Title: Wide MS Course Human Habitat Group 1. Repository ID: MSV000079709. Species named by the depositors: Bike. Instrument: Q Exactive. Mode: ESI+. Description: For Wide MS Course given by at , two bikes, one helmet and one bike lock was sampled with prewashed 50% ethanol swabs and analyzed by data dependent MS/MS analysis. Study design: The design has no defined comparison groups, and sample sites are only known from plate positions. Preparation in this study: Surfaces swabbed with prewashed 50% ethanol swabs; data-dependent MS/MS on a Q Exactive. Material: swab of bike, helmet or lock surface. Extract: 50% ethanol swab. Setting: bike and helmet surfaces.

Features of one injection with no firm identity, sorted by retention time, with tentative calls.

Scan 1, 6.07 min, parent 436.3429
**FAINT** 123.1177 [C9H15+],111.1179 [C8H15+],93.0709 [C7H9+],91.9252,87.0928
**MODERATE** 421.3517,391.3469,239.1487,195.1257 [C11H17NO2+•],177.1142,167.0339 [C8H7O4+],151.0984,150.0279,109.1024,97.1021 [C7H13+],95.0870,85.1017 [C6H13+],85.0770,81.0711
**INTENSE** 149.0233 [C8H5O3+],133.0860,89.0602
What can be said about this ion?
Likely formula C26H42O4 ([M+NH4]+, ion C26H46NO4+). A better scan would help confirm this.
Candidates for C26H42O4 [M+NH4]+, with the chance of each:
- Dinonyl phthalate, CCCCCCCCCOC(=O)c1ccccc1C(=O)OCCCCCCCCC (7%)
- dinonan-2-yl benzene-1,3-dicarboxylate, CCCCCCCC(C)OC(=O)c1cccc(C(=O)OC(C)CCCCCCC)c1 (3%)
- none of these (90%)

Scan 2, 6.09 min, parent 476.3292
**FAINT** 397.2968,347.1164,291.0829,109.1028,95.0864,87.0928
**MODERATE** 460.3058,459.3026 [C28H44O3P+ (loss of NH3)],404.2422,348.1802,292.1174,236.0583,235.0517 [C12H12O3P+]
**INTENSE** 403.2397 [C24H36O3P+ (loss of C4H11N)],347.1765 [C20H28O3P+],291.1140 [C16H20O3P+]
Identity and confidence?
[M+NH4]+ of C28H43O3P; best candidate, uncertain: bis(2,4-ditert-butylphenyl) hydrogen phosphite, CC(C)(C)c1ccc(OP(O)Oc2ccc(C(C)(C)C)cc2C(C)(C)C)c(C(C)(C)C)c1. Class: Benzene and substituted derivatives.
Candidates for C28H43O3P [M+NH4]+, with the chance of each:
- bis(2,4-ditert-butylphenyl) hydrogen phosphite, CC(C)(C)c1ccc(OP(O)Oc2ccc(C(C)(C)C)cc2C(C)(C)C)c(C(C)(C)C)c1 (58%)
- none of these (42%)

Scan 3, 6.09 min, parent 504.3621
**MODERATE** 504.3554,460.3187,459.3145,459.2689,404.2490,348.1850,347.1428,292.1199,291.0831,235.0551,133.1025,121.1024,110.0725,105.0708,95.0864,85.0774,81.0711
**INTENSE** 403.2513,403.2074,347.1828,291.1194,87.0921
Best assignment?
Low-mass fragments fit 95.0864 C7H11+, 87.0921 C4H11N2+. Formula: undetermined. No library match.

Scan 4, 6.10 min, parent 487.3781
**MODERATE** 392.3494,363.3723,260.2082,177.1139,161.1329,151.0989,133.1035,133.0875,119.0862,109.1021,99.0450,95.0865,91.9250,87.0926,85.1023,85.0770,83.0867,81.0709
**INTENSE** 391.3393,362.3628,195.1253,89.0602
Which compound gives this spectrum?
Low-mass fragments fit 161.1329 C12H17+, 119.0862 C9H11+, 99.0450 C5H7O2+, 89.0602 C4H9O2+. Commonly read as 89.0602 (polyethylene glycol unit), though other structures fit. Formula: undetermined. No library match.

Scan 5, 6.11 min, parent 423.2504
**FAINT** 379.2190,360.2163,158.9966,131.0013,116.9733 [C3H2O3P+],109.1022 [C8H13+]
**MODERATE** 377.2261,359.2106,355.1945,337.1869,237.0555,199.0030,189.0061,177.0072,174.9921,173.0130,162.9809,152.9946 [C3H6O5P+],133.0872,95.0864 [C7H11+],89.0601 [C4H9O2+]
**INTENSE** 180.9895 [C4H6O6P+]
Which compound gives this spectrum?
Ion formula probably C20H40O7P+.
Candidates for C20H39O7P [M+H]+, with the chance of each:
- dibutyl 2-dibutoxyphosphorylbutanedioate, CCCCOC(=O)CC(C(=O)OCCCC)P(=O)(OCCCC)OCCCC (36%)
- none of these (64%)

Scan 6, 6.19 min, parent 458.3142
**FAINT** 447.3452,403.2017,363.3377,347.1773,299.2932,134.0891,97.1014,90.0633,83.0861
**MODERATE** 362.3347,152.0997,107.0705 [C4H11O3+],85.1017 [C6H13+]
**INTENSE** 361.3307 [C21H45O4+ (loss of H3NO3S)],151.0964 [C6H15O4+],133.0859,89.0602 [C4H9O2+]
Best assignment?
[M+NH4]+ of C21H44O7S; probably 2-[2-(2-pentadecoxyethoxy)ethoxy]ethyl hydrogen sulfate, CCCCCCCCCCCCCCCOCCOCCOCCOS(=O)(=O)O or a near isomer. Class: Organic sulfuric acids and derivatives.
Candidates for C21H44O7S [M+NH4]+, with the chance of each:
- 2-[2-(2-pentadecoxyethoxy)ethoxy]ethyl hydrogen sulfate, CCCCCCCCCCCCCCCOCCOCCOCCOS(=O)(=O)O (71%)
- none of these (29%)

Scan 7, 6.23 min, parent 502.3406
**FAINT** 447.3535,407.3703,405.3066,405.2805,196.1256,134.0907,97.1016 [C7H13+],90.0636,83.0868
**MODERATE** 406.3601,177.1121 [C8H17O4+],151.0964 [C6H15O4+],107.0706 [C4H11O3+],85.1017 [C6H13+]
**INTENSE** 405.3571 [C23H49O5+ (loss of H3NO3S)],195.1225 [C8H19O5+],133.0859,89.0602 [C4H9O2+]
Best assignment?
[M+NH4]+ of C23H48O8S; a weak lead is CCCCCCCCCCCCCCCOCCOCCOCCOCCOS(=O)(=O)O or something close to it.
Candidates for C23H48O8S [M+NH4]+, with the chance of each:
- CCCCCCCCCCCCCCCOCCOCCOCCOCCOS(=O)(=O)O (65%)
- none of these (35%)

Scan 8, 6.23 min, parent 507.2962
**FAINT** 429.3463
**MODERATE** 383.3130 [C21H44NaO4+]
**INTENSE** 428.3421,427.3390 [C23H48NaO5+ (loss of SO3)]
What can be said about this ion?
[M+Na]+ of C23H48O8S; a weak lead is CCCCCCCCCCCCCCCOCCOCCOCCOCCOS(=O)(=O)O or something close to it. Class: Organic sulfuric acids and derivatives.
Candidates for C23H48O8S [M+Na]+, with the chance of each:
- CCCCCCCCCCCCCCCOCCOCCOCCOCCOS(=O)(=O)O (69%)
- none of these (31%)

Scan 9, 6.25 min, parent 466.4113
**FAINT** 447.3551,151.0976 [C6H15O4+],134.0905,110.0721,90.0642,87.0926,87.0452,85.0771,83.0866
**MODERATE** 450.3950,449.3810,239.1489 [C10H23O6+],177.1123,97.1026,85.1016 [C6H13+]
**INTENSE** 133.0859,89.0602
What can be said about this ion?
[M+NH4]+ of C25H52O6; a weak lead is CCCCCCCCCCCCCCCOCCOCCOCCOCCOCCO or something close to it. Class: Organooxygen compounds.
Candidates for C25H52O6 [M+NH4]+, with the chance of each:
- CCCCCCCCCCCCCCCOCCOCCOCCOCCOCCO (53%)
- none of these (47%)

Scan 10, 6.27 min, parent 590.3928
**FAINT** 511.4460,495.4207,343.3242,284.1809,195.1237,134.0906,117.0923,97.1021,90.0641,87.0452,85.0771,83.0867
**MODERATE** 510.4336,494.4129,427.3467,299.2988,283.1748 [C12H27O7+],177.1121 [C8H17O4+],85.1017 [C6H13+]
**INTENSE** 493.4093 [C27H57O7+ (loss of H3NO3S)],133.0858,89.0602 [C4H9O2+]
What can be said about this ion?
Ion formula probably C27H60NO10S+.
Candidates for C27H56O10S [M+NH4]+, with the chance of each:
- CCCCCCCCCCCCCCCOCCOCCOCCOCCOCCOCCOS(=O)(=O)O (49%)
- none of these (51%)

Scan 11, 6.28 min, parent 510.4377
**FAINT** 284.1819,283.2667,256.2665,195.1252,134.0905,117.0923,111.1179,90.0639,85.0770,83.0866
**MODERATE** 494.4202,493.4087 [C27H57O7+ (loss of NH3)],299.2966,283.1745 [C12H27O7+],177.1121,97.1026,87.0454,85.1016 [C6H13+]
**INTENSE** 133.0859,89.0602
Which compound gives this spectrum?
[M+NH4]+ of C27H56O7; a weak lead is CCCCCCCCCCCCCCCOCCOCCOCCOCCOCCOCCO or something close to it. Class: Organooxygen compounds.
Candidates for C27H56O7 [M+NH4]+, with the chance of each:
- CCCCCCCCCCCCCCCOCCOCCOCCOCCOCCOCCO (50%)
- none of these (50%)

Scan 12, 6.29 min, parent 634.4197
**FAINT** 472.3724,195.1241,128.1190,90.0643,87.0453
**MODERATE** 555.4728,554.4648,538.4374,471.3640,427.3445,343.3268,327.2010 [C14H31O8+],299.2986,177.1121 [C8H17O4+],117.0923,97.1021 [C7H13+],85.1019 [C6H13+],85.0773,83.0866 [C6H11+]
**INTENSE** 537.4348 [C29H61O8+ (loss of H3NO3S)],133.0859,89.0602 [C4H9O2+]
Identity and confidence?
Likely formula C29H60O11S ([M+NH4]+, ion C29H64NO11S+).
Candidates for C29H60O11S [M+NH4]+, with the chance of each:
- CCCCCCCCCCCCCCCOCCOCCOCCOCCOCCOCCOCCOS(=O)(=O)O (in silico) (15%)
- none of these (85%)

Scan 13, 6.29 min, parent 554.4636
**FAINT** 538.4436,447.3548,347.1655,299.2987,285.0162,223.0676,134.0907,121.1021,110.0723,90.0643,85.0768
**MODERATE** 537.4455,355.0766,327.2059,177.1148,117.0920 [C6H13O2+],97.1021 [C7H13+],87.0447 [C4H7O2+],85.1016 [C6H13+],83.0866 [C6H11+]
**INTENSE** 133.0860,89.0602
What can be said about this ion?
Ion formula probably C29H64NO8+. This spectrum alone may not be enough to confirm it.
Candidates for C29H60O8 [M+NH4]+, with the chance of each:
- CCCCCCCCCCOCC(C)OCC(C)OCC(C)OCC(C)OCC(C)OCCOCCO (in silico) (12%)
- none of these (88%)

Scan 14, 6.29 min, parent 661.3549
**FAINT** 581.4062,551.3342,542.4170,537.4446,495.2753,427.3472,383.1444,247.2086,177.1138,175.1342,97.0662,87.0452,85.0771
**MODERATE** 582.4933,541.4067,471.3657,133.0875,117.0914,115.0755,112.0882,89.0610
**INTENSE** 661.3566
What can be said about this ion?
Low-mass fragments fit 117.0914 C6H13O2+, 115.0755 C6H11O2+. Formula: undetermined. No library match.

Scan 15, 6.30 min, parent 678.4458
**FAINT** 607.4025,599.5084,551.3354,472.3718,439.2082,343.3244,87.0451
**MODERATE** 598.4871,582.4822,581.4611 [C31H65O9+ (loss of H3NO3S)],515.3915,495.2764,471.3649,371.2346,299.2988,177.1120 [C8H17O4+],128.1192,117.0912 [C6H13O2+],85.1017 [C6H13+],85.0771
**INTENSE** 133.0860,89.0602 [C4H9O2+]
Best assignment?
Likely formula C31H64O12S ([M+NH4]+, ion C31H68NO12S+).
Candidates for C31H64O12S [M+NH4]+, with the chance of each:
- CCCCCCCCCCCCCCCOCCOCCOCCOCCOCCOCCOCCOCCOS(=O)(=O)O (in silico) (17%)
- none of these (83%)
